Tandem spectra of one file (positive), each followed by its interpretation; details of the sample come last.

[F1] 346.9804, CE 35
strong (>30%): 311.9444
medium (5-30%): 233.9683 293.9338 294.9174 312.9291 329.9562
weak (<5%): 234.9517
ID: Reads as inorganic or metal-containing ion. Confidence 0.80. tR 21.9 min.

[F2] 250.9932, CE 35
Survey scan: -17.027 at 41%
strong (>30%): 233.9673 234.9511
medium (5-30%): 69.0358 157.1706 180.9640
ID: Reads as inorganic or metal-containing ion. Confidence 0.80. tR 21.9 min.

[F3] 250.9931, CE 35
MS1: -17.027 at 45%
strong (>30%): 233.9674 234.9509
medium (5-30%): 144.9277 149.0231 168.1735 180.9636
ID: Reads as inorganic or metal-containing ion. Confidence 0.80. tR 22.3 min.

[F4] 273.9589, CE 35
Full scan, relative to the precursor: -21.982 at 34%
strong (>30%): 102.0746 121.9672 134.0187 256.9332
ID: Best ion formula, uncertain: C5H6ClN5NaOS2+. This scan alone may not settle the call. Confidence 0.83. tR 22.5 min.
Peaks: m/z 121.9672 C3HNNaOS+; m/z 256.9332 C5H3ClN4NaOS2+ (loss of NH3)

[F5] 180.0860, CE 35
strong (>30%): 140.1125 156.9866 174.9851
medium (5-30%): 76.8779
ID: Best ion formula, uncertain: C6H14NO5+. Much of the strong signal is not assigned to this ion. The spectrum may be mixed. tR 22.5 min.

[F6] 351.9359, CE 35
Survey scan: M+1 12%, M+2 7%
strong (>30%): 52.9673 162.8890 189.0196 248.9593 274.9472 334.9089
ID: Reads as inorganic or metal-containing ion. Confidence 0.65. tR 22.7 min.

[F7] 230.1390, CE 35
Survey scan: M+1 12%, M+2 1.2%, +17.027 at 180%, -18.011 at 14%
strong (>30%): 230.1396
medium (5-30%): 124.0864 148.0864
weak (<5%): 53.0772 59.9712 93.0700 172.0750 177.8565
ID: Ion formula C12H16N5+; adduct and structure open. This scan alone may not settle the call. Confidence 0.95. tR 24.0 min.
Peaks: m/z 93.0700 C7H9+; m/z 124.0864 C6H10N3+; m/z 148.0864 C8H10N3+ (loss of C4H6N2); m/z 172.0750 C9H8N4+•; m/z 230.1396 C12H16N5+ (precursor)

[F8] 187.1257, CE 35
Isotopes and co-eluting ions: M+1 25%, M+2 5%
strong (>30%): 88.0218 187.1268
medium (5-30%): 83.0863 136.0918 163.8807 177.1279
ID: Likely 3-cyclohexyl-1,1-dimethylthiourea, CN(C)C(=S)NC1CCCCC1 (C9H18N2S, [M+H]+). This scan alone may not settle the call. Confidence 0.73. tR 24.1 min.
Peaks: m/z 83.0863 C6H11+ (*C1CCCCC1); m/z 88.0218 C3H6NS+ (loss of C6H13N); m/z 187.1268 C9H19N2S+ (precursor)
Ranked candidates for C9H18N2S [M+H]+: 3-cyclohexyl-1,1-dimethylthiourea, CN(C)C(=S)NC1CCCCC1: 73%; none of these: 27%

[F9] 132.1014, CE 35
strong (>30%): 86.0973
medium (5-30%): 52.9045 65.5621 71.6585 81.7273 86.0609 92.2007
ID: Ion C6H14NO2+, likely [M+H]+ of C6H13NO2; structure open. Class: Carboxylic acids and derivatives. Confidence 0.77. The spectrum may be mixed. tR 24.3 min.
Peaks: m/z 86.0609 C4H8NO+ (loss of C2H6O); m/z 86.0973 C5H12N+ (loss of CH2O2)
Ranked candidates for C6H13NO2 [M+H]+: Isoleucine, CCC(C)C(N)C(=O)O: 27%; Leucine, CC(C)CC(N)C(=O)O: 6%; none of these: 67%

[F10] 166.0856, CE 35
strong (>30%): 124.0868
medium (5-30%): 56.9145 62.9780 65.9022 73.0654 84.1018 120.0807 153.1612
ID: Best ion formula, uncertain: C9H12NO2+. The spectrum may be mixed. tR 24.3 min.

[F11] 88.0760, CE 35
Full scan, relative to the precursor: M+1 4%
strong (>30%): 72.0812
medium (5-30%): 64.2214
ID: Best ion formula, uncertain: C4H10NO+. This scan alone may not settle the call. tR 24.8 min.

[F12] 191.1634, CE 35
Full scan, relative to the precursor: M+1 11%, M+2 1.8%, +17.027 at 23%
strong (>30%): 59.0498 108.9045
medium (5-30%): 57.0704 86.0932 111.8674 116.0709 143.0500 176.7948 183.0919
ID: Ion formula C10H23O3+; adduct and structure open. This scan alone may not settle the call. tR 24.9 min.

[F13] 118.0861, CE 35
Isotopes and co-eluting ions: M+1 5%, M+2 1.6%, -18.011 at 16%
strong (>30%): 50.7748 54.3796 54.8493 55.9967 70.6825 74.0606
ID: Ion formula C5H12NO2+; adduct and structure open. Much of the strong signal is not assigned to this ion. tR 24.9 min.

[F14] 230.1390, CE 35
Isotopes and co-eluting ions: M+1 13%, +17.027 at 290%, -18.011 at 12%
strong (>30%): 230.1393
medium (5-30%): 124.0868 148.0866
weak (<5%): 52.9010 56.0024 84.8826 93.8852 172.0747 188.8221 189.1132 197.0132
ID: Ion formula C12H16N5+; adduct and structure open. This scan alone may not settle the call. Confidence 0.98. tR 25.7 min.
Peaks: m/z 124.0868 C6H10N3+; m/z 148.0866 C8H10N3+ (loss of C4H6N2); m/z 172.0747 C9H8N4+•; m/z 189.1132 C10H13N4+ (loss of C2H3N); m/z 230.1393 C12H16N5+ (precursor)

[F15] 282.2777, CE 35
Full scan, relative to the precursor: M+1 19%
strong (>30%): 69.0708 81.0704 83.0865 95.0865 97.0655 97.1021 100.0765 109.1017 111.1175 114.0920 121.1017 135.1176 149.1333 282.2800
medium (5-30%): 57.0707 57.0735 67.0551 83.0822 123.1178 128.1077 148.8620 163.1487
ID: Ion C18H36NO+, likely [M+H]+ of C18H35NO; structure open. Class: Fatty Acyls. Confidence 0.72. tR 25.9 min.
Peaks: m/z 57.0707 C4H9+; m/z 67.0551 C5H7+; m/z 69.0708 C5H9+; m/z 81.0704 C6H9+; m/z 83.0865 C6H11+; m/z 95.0865 C7H11+; m/z 97.0655 C6H9O+; m/z 97.1021 C7H13+; m/z 100.0765 C5H10NO+; m/z 109.1017 C8H13+; m/z 111.1175 C8H15+; m/z 114.0920 C6H12NO+; m/z 121.1017 C9H13+; m/z 123.1178 C9H15+; m/z 128.1077 C7H14NO+; m/z 135.1176 C10H15+; m/z 149.1333 C11H17+; m/z 282.2800 C18H36NO+ (precursor)

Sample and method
Organism or sample type: Mus musculus
MS platform: Thermo Q Exactive Orbitrap
Material: maternal serum
Treatment: 13C-glucose infusion of dam for 3 hours
Health: diabetic pregnancy (hyperglycemic)
Genotype: Akita diabetic dam
Time: embryonic day 18
Title: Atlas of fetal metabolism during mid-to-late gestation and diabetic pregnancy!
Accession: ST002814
